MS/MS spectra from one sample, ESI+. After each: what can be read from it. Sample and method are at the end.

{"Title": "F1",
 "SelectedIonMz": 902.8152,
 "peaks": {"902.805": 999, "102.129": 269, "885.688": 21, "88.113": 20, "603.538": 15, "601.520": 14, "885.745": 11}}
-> Low-mass fragments fit 102.129 C6H16N+, 88.113 C5H14N+. No confident formula. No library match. Observed at 9.8 min.

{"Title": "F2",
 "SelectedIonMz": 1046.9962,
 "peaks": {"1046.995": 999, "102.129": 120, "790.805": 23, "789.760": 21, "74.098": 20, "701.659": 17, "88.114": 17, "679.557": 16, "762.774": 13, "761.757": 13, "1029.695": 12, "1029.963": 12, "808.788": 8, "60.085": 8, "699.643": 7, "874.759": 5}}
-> Composition C67H132NO6+; not identified further. This scan alone may not settle the call. Observed at 11.5 min.
Assigned peaks: 762.774 C50H100NO3+; 790.805 C52H104NO3+; 1046.995 precursor

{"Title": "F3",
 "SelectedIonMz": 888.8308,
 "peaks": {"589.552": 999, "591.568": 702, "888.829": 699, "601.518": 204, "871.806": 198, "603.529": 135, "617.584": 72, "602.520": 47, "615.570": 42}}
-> Losses from the precursor: NH3 to 871.806. No confident formula. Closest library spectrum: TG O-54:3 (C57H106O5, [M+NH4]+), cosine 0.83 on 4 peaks; too weak to name it. Observed at 11.0 min.

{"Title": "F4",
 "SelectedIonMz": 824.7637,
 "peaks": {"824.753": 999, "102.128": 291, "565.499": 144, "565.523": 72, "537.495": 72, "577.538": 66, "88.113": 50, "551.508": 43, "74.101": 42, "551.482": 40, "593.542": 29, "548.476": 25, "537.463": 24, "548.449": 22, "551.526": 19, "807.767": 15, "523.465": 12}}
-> Ion formula probably C51H102NO6+. Class: Glycerolipids. Observed at 9.7 min.
Assigned peaks: 551.508 C35H67O4+; 565.523 C36H69O4+

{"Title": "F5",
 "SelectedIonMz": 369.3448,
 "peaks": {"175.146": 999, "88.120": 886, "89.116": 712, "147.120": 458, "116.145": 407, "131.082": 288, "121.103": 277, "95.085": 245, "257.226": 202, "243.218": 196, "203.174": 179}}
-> Low-mass fragments fit 121.103 C9H13+, 116.145 C7H18N+. No confident formula. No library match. Observed at 11.9 min.

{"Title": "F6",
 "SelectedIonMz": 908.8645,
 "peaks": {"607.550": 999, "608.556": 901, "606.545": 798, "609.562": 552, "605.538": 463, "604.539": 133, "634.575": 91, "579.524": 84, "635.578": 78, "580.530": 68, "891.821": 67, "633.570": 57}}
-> Composition C57H114NO6+; not identified further. Observed at 10.8 min.

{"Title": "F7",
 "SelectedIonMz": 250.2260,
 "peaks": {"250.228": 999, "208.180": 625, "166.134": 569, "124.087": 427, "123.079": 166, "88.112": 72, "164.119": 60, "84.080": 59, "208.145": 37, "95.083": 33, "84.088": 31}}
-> C15H28N3+; most likely C15H27N3 as [M+H]+. No structure assigned. Observed at 12.0 min.
Assigned peaks: 84.080 C5H10N+; 88.112 C5H14N+; 124.087 C6H10N3+; 164.119 C9H14N3+ (C6H14 lost); 166.134 C9H16N3+ (C6H12 lost); 208.180 C12H22N3+ (C3H6 lost); 250.228 precursor

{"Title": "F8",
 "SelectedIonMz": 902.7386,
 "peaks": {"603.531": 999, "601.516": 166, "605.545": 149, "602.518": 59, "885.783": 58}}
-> C55H100NO8+; most likely C55H96O8 as [M+NH4]+. No structure assigned. Observed at 11.2 min.
Assigned peaks: 601.516 C39H69O4+; 603.531 C39H71O4+; 605.545 C39H73O4+

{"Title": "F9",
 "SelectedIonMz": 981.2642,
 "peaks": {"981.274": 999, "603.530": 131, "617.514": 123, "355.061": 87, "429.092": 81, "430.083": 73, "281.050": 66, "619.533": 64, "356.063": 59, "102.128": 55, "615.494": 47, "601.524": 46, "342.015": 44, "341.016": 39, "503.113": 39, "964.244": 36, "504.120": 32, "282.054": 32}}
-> Losses from the precursor: NH3 to 964.244. Low-mass fragments fit 102.128 C6H16N+. No confident formula. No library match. Observed at 9.5 min.

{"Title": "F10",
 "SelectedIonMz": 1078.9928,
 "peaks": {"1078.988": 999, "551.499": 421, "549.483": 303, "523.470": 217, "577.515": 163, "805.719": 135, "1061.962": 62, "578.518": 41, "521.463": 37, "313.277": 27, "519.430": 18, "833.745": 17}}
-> Composition C67H132NO8+; not identified further. Observed at 11.2 min.

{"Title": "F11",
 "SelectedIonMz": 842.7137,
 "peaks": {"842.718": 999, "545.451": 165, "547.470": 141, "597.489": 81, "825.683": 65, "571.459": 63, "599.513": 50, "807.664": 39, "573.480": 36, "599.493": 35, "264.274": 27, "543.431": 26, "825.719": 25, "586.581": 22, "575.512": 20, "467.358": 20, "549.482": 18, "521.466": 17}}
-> Ion formula probably C53H96NO6+. Observed at 11.9 min.
Assigned peaks: 547.470 C35H63O4+; 586.581 C36H76NO4+; 597.489 C39H65O4+; 842.718 precursor

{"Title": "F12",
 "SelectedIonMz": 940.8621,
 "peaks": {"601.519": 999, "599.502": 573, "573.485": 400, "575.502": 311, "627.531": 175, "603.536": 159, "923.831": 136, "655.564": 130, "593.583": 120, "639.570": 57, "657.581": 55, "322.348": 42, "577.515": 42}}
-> C61H114NO5+; most likely C61H110O5 as [M+NH4]+. No structure assigned. Observed at 11.1 min.
Assigned peaks: 322.348 C22H44N+; 573.485 C37H65O4+; 575.502 C37H67O4+; 577.515 C37H69O4+; 593.583 C39H77O3+; 599.502 C39H67O4+; 601.519 C39H69O4+; 603.536 C39H71O4+; 627.531 C41H71O4+; 639.570 C43H75O3+; 655.564 C43H75O4+; 657.581 C43H77O4+

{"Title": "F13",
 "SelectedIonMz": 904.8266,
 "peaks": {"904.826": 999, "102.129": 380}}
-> Ion formula probably C57H110NO6+. Observed at 10.0 min.

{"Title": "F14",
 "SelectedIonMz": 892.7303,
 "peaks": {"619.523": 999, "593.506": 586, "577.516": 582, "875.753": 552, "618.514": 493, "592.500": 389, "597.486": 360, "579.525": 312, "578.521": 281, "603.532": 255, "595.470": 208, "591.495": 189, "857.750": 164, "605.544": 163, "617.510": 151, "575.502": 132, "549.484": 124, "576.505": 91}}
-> Composition C57H98NO6+; not identified further. Class: Glycerolipids. Observed at 9.5 min.
Assigned peaks: 549.484 C35H65O4+; 575.502 C37H67O4+; 577.516 C37H69O4+; 591.495 C37H67O5+; 595.470 C39H63O4+; 597.486 C39H65O4+; 603.532 C39H71O4+; 617.510 C39H69O5+; 618.514 C38H68NO5+

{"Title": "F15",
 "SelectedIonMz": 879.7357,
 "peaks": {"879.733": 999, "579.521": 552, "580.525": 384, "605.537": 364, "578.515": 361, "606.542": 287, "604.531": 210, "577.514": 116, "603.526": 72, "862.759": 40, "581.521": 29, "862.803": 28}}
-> Composition C55H100NaO6+; not identified further. Another ion of the same compound would help confirm this. Observed at 10.5 min.

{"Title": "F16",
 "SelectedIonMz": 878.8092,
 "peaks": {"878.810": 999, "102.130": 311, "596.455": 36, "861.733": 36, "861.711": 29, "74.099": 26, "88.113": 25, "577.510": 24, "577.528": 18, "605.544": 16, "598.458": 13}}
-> Ion formula probably C55H108NO6+. This scan alone may not settle the call. Observed at 10.0 min.

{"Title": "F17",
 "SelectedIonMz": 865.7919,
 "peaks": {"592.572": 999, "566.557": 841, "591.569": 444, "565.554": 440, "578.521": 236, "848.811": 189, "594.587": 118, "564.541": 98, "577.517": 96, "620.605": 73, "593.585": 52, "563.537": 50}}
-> Ion formula probably C53H105N2O6+. Another ion of the same compound would help confirm this. Observed at 11.1 min.

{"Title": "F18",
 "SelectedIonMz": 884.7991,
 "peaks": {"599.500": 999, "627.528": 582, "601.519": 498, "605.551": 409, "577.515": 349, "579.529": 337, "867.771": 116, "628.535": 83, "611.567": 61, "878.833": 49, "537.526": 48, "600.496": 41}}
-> Ion formula probably C55H107NNaO5+. Another ion of the same compound would help confirm this. Observed at 10.8 min.
Assigned peaks: 537.526 C35H69O3+; 579.529 C35H72NaO4+; 599.500 C37H68NaO4+; 600.496 C36H67NNaO4+; 601.519 C37H70NaO4+; 627.528 C39H72NaO4+; 867.771 C55H104NaO5+ (NH3 lost)

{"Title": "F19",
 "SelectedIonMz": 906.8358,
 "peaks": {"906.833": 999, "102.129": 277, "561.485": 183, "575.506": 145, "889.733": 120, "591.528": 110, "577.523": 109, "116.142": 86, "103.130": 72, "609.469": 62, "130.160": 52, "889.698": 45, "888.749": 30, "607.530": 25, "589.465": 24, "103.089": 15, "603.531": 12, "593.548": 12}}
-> Ion formula probably C57H110NO6+. The selected precursor is its M+2 isotope peak. Observed at 10.0 min.

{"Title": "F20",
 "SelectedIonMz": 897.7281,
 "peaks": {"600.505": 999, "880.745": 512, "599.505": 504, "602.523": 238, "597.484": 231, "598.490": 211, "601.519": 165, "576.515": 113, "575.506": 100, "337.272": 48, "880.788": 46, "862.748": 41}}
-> Composition C55H102KO6+; not identified further. Another ion of the same compound would help confirm this. Observed at 11.7 min.

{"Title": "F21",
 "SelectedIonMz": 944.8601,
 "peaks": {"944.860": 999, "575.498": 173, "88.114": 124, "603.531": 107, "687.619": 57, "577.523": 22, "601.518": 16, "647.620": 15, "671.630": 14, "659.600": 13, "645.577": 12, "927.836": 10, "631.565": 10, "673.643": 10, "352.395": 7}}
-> Ion formula probably C60H114NO6+. Observed at 11.6 min.
Assigned peaks: 352.395 C24H50N+; 575.498 C37H67O4+; 577.523 C37H69O4+; 601.518 C39H69O4+; 603.531 C39H71O4+; 631.565 C41H75O4+; 645.577 C42H77O4+; 659.600 C43H79O4+; 671.630 C45H83O3+; 927.836 C60H111O6+ (NH3 lost); 944.860 precursor

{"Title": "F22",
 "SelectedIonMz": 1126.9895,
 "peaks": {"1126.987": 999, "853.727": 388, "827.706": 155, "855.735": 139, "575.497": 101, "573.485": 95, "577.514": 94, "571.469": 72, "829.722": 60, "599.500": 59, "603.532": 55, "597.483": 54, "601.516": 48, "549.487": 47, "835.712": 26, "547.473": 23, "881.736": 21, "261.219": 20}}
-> Ion formula probably C71H132NO8+. Class: Glycerolipids. Observed at 11.0 min.
Assigned peaks: 261.219 C18H29O+; 827.706 C53H95O6+; 829.722 C53H97O6+; 853.727 C55H97O6+; 1126.987 precursor

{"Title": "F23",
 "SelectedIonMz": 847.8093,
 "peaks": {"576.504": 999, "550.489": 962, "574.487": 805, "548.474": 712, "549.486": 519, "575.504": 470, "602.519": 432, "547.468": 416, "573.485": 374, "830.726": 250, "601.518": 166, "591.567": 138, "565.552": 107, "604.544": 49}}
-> Ion formula probably C55H107O5+. Another ion of the same compound would help confirm this. Observed at 11.2 min.

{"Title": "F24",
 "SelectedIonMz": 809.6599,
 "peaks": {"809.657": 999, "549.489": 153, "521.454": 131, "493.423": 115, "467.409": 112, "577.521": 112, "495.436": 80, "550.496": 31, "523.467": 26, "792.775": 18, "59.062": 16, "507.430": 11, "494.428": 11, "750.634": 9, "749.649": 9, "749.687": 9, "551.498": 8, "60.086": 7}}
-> Ion formula probably C50H90NaO6+. Observed at 9.7 min.
Assigned peaks: 495.436 C29H60NaO4+; 523.467 C31H64NaO4+; 749.649 C50H85O4+ (H5NaO2 lost); 809.657 precursor

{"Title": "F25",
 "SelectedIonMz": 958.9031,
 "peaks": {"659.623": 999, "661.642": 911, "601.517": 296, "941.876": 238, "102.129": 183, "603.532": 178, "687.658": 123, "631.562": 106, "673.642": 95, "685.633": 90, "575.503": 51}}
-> Ion formula probably C62H120NO5+. This scan alone may not settle the call. Observed at 11.6 min.
Assigned peaks: 575.503 C37H67O4+; 603.532 C39H71O4+; 631.562 C41H75O4+

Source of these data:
Source: Homo sapiens
Method: positive ion mode
Time: 7 days
Material: white adipose tissue
Dose: 1 uM
Study: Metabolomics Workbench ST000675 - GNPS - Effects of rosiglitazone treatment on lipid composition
